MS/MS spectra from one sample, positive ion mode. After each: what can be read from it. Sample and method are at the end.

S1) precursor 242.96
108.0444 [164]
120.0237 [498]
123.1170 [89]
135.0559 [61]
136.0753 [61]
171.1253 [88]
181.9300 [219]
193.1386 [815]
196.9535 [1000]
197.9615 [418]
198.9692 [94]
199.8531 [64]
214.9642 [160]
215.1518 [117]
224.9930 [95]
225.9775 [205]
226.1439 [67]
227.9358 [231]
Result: Likely iron adduct ion: FeC7H7O6+. Confidence 0.52. Elutes at 32.9 min.

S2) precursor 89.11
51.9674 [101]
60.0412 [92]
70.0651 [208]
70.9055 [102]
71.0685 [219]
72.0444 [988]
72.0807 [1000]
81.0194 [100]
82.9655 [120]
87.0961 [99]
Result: No confident formula. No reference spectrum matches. Elutes at 33.1 min.

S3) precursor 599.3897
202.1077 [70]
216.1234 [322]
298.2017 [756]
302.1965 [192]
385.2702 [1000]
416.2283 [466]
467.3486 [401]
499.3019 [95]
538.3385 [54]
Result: No confident formula. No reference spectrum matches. Elutes at 33.2 min.

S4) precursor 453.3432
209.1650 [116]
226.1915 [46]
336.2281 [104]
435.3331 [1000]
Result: No confident formula. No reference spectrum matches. Elutes at 33.5 min.

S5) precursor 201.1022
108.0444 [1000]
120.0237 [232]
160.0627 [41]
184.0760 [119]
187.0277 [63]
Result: No confident formula. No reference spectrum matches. Elutes at 33.5 min.

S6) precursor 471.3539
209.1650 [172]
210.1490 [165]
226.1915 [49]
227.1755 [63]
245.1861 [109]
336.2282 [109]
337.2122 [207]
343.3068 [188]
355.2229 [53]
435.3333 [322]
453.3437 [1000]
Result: No confident formula. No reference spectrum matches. Elutes at 33.5 min.

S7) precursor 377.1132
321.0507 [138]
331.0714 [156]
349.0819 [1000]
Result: No confident formula. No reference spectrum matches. Elutes at 33.6 min.

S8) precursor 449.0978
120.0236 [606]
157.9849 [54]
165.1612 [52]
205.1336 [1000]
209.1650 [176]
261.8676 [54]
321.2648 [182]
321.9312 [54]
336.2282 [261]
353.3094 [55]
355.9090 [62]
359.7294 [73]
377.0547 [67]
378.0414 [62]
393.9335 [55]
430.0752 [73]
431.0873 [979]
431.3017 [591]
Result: No confident formula. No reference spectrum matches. Elutes at 33.6 min.

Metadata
Source given for the study: environmental samples
Instrument: LTQ Orbitrap Velos Pro
Health: hydraulic fracturing impacted
Treatment: DBNPA biocide
Setting: Laurel stream
Material: stream water
Microcosm type: biotic
Time: day 28
Title: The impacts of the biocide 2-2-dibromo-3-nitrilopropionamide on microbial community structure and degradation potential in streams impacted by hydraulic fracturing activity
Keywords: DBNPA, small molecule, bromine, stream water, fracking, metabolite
